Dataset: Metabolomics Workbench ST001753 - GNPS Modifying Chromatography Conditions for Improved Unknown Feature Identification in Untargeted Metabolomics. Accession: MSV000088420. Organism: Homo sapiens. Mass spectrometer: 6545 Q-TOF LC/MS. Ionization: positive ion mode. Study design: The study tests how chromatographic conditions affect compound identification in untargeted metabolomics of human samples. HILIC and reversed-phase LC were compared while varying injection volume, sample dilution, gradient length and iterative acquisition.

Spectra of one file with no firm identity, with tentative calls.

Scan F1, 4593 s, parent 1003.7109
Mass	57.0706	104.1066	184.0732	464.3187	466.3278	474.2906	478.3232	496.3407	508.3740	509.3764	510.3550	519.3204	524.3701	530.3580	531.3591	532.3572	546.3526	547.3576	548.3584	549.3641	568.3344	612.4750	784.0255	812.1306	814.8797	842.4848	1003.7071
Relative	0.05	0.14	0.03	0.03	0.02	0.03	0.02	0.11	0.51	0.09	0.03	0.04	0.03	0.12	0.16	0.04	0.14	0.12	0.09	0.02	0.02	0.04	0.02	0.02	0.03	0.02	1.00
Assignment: By mass alone: 104.1066 C5H14NO+, 57.0706 C4H9+. Often a marker: 104.1066 (choline); isomers are possible. No formula scored well. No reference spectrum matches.

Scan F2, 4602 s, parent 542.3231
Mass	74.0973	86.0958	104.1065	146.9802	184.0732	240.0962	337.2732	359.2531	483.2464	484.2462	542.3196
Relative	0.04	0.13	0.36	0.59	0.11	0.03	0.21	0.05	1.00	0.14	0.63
ion	C4H12N+	C5H12N+	C5H14NO+	C2H5NaO4P+	-	-	-	C21H36NaO3+	C23H41NaO7P+ (loss of C3H9N)	C22H40NNaO7P+ (loss of C4H10)	precursor
Assignment: C26H50NNaO7P+; most likely C26H50NO7P as [M+Na]+. No structure assigned. Class: Glycerophospholipids.

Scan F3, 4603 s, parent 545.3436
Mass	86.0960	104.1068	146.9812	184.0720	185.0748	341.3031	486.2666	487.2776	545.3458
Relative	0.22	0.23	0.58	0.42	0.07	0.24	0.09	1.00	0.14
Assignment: By mass alone: 104.1068 C5H14NO+, 86.0960 C5H12N+. Often a marker: 104.1068 (choline); isomers are possible. Ranked ion formulas (unconfirmed): C28H53N2O4S2+ (95% of fragment height). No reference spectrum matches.

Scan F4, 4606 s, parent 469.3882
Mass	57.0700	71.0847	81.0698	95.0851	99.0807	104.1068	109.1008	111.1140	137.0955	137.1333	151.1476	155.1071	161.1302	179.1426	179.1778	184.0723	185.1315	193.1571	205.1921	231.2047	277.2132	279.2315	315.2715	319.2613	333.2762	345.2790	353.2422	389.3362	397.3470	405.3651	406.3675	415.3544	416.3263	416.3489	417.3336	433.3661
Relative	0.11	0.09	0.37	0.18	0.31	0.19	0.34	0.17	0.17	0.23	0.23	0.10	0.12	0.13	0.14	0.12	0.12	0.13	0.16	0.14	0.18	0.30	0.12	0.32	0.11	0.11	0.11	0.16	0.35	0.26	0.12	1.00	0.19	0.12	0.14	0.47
ion	C4H9+	C5H11+	C6H9+	C7H11+	C6H11O+	-	C8H13+	-	C9H13O+	C10H17+	C11H19+	C9H15O2+	-	C12H19O+	C13H23+	-	C14H17+	C13H21O+	-	-	-	C18H31O2+	-	-	-	-	-	-	C28H45O+ (loss of H8O4)	-	-	C28H47O2+ (loss of 3 H2O)	-	-	C27H45O3+ (loss of CH8O2)	C28H49O3+ (loss of 2 H2O)
Assignment: Best ion formula, uncertain: C28H53O5+.

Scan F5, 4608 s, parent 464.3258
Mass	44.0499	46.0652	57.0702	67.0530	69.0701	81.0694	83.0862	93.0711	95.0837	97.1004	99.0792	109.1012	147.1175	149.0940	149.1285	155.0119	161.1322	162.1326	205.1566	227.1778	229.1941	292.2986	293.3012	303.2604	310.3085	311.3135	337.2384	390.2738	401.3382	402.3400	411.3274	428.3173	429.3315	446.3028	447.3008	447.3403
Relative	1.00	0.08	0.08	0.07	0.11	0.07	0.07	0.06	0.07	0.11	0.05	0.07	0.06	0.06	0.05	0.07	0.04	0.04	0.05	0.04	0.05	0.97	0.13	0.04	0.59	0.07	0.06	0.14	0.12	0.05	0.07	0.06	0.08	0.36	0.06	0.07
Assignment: By mass alone: 147.1175 C11H15+, 109.1012 C8H13+, 97.1004 C7H13+, 83.0862 C6H11+, 81.0694 C6H9+, 69.0701 C5H9+, 57.0702 C4H9+, 46.0652 C2H8N+, 44.0499 C2H6N+. No formula scored well. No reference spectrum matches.

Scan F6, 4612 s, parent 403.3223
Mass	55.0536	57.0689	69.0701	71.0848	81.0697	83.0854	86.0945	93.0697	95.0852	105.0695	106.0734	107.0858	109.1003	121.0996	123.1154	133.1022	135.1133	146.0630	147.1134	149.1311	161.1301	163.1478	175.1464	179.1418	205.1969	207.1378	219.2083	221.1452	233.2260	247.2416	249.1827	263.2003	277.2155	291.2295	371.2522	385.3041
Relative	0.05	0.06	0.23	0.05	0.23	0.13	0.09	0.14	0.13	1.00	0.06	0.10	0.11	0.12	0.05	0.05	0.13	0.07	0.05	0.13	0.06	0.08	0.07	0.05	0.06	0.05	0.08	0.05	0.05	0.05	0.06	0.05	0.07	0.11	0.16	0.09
ion	C4H7+	C4H9+	C5H9+	C5H11+	C6H9+	C6H11+	-	C7H9+	C7H11+	C8H9+	-	C8H11+	C8H13+	-	C9H15+	C10H13+	-	-	-	C11H17+	-	C12H19+	C13H19+	C12H19O+	-	C13H19O2+	-	-	C17H29+	C18H31+	C16H25O2+	C17H27O2+	C18H29O2+	C19H31O2+	-	-
Assignment: Best ion formula, uncertain: C26H43O3+.

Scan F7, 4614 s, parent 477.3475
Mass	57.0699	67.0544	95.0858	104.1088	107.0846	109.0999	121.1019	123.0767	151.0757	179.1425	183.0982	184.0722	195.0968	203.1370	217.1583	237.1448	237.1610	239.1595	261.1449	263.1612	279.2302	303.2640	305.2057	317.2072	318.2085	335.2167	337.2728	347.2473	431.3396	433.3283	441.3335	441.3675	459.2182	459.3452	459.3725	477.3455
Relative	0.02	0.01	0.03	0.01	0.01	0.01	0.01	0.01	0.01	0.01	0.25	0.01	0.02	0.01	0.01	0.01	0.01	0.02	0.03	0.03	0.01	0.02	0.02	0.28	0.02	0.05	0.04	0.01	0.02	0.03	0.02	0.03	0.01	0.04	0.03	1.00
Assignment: By mass alone: 95.0858 C7H11+, 57.0699 C4H9+. No formula scored well. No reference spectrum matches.

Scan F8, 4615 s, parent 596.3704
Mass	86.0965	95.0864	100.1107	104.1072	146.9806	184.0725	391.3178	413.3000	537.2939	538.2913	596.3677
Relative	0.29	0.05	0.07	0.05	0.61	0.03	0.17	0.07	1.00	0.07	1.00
ion	C5H12N+	C7H11+	C6H14N+	C5H14NO+	C2H5NaO4P+	-	-	-	C27H47NaO7P+ (loss of C3H9N)	C26H46NNaO7P+ (loss of C4H10)	precursor
Assignment: C30H56NNaO7P+; most likely C30H56NO7P as [M+Na]+. No structure assigned. Class: Glycerophospholipids.

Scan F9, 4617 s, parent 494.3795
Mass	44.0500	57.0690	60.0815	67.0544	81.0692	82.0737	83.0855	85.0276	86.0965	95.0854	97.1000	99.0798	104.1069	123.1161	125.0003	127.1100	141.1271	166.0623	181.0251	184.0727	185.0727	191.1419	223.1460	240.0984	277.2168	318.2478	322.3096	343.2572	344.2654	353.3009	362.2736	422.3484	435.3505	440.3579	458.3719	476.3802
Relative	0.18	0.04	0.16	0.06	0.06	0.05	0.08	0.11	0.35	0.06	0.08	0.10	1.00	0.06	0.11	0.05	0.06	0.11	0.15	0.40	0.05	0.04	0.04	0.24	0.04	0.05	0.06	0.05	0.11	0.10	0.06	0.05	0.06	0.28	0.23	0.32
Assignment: By mass alone: 123.1161 C9H15+, 104.1069 C5H14NO+, 97.1000 C7H13+, 95.0854 C7H11+, 86.0965 C5H12N+, 83.0855 C6H11+, 67.0544 C5H7+, 60.0815 C3H10N+, 44.0500 C2H6N+. Often a marker: 104.1069 (choline); isomers are possible. No formula scored well. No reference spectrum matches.

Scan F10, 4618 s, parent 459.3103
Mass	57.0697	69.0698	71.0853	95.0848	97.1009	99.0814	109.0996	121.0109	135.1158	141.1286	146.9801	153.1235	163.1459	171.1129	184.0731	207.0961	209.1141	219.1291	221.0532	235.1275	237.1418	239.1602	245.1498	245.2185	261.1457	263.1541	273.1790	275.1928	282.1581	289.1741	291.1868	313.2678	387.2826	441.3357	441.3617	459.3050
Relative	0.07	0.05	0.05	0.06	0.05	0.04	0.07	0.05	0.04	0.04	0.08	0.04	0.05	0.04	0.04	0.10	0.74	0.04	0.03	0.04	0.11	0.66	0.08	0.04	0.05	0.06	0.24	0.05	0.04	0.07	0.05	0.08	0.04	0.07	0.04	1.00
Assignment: By mass alone: 99.0814 C6H11O+, 97.1009 C7H13+, 71.0853 C5H11+, 69.0698 C5H9+, 57.0697 C4H9+. No formula scored well. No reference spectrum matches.

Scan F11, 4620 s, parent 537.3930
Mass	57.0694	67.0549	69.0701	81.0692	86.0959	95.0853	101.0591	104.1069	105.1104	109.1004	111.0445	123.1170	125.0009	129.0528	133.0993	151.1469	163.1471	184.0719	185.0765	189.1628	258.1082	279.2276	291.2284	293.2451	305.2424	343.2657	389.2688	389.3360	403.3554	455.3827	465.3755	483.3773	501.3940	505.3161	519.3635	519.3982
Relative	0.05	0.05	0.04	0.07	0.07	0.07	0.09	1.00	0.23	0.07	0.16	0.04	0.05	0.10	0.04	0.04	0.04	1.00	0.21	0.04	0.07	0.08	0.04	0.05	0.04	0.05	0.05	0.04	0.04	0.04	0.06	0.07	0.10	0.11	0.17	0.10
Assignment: By mass alone: 111.0445 C6H7O2+, 104.1069 C5H14NO+, 95.0853 C7H11+, 86.0959 C5H12N+. Often a marker: 104.1069 (choline); isomers are possible. No formula scored well. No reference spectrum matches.

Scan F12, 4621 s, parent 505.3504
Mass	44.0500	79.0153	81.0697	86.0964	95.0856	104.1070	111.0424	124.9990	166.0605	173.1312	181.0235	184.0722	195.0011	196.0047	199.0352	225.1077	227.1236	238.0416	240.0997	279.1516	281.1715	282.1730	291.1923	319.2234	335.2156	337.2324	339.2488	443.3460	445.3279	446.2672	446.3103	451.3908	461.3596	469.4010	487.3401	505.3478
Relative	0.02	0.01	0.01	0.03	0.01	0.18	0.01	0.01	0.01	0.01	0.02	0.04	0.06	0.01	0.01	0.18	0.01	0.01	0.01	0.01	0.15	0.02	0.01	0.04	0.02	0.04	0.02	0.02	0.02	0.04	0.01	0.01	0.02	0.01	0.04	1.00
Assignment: Mass differences fit H2O to 487.3401, CO2 to 461.3596. By mass alone: 104.1070 C5H14NO+, 95.0856 C7H11+, 86.0964 C5H12N+, 81.0697 C6H9+, 44.0500 C2H6N+. Often a marker: 104.1070 (choline); isomers are possible. Ranked ion formulas (unconfirmed): C25H49N2O8+ (92% of fragment height). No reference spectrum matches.

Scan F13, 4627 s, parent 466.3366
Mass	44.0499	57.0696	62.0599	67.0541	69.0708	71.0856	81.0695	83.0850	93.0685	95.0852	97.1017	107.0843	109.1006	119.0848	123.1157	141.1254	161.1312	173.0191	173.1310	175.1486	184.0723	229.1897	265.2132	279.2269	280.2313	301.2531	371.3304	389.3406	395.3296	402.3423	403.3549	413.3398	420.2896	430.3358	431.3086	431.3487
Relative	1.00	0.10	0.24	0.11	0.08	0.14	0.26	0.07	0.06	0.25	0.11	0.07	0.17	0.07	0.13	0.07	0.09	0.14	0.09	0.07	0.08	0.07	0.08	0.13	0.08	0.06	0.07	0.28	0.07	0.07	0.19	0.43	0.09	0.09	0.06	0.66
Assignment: By mass alone: 119.0848 C9H11+, 109.1006 C8H13+, 97.1017 C7H13+, 95.0852 C7H11+, 83.0850 C6H11+, 81.0695 C6H9+, 71.0856 C5H11+, 69.0708 C5H9+, 67.0541 C5H7+, 62.0599 C2H8NO+, 57.0696 C4H9+, 44.0499 C2H6N+. No formula scored well. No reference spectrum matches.

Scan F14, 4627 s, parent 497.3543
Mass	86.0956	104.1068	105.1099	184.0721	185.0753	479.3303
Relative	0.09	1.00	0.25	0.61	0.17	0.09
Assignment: By mass alone: 104.1068 C5H14NO+, 86.0956 C5H12N+. Often a marker: 104.1068 (choline); isomers are possible. No formula scored well. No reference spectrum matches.

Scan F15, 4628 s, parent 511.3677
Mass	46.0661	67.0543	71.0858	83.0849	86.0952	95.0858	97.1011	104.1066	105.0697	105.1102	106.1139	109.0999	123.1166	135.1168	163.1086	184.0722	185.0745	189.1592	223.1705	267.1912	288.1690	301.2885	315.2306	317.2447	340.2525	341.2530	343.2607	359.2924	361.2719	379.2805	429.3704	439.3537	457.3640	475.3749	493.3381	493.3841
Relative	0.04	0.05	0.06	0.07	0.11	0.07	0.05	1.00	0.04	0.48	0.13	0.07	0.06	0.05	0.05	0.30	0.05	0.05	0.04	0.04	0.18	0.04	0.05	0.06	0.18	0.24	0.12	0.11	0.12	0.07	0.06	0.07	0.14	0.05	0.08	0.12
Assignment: By mass alone: 135.1168 C10H15+, 123.1166 C9H15+, 104.1066 C5H14NO+, 97.1011 C7H13+, 95.0858 C7H11+, 86.0952 C5H12N+, 83.0849 C6H11+, 71.0858 C5H11+. Often a marker: 104.1066 (choline); isomers are possible. No formula scored well. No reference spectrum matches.

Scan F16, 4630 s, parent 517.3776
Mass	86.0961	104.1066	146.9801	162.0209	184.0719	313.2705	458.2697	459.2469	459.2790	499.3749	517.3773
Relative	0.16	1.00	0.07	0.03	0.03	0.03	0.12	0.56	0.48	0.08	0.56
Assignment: By mass alone: 104.1066 C5H14NO+, 86.0961 C5H12N+. Often a marker: 104.1066 (choline); isomers are possible. No formula scored well. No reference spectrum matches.
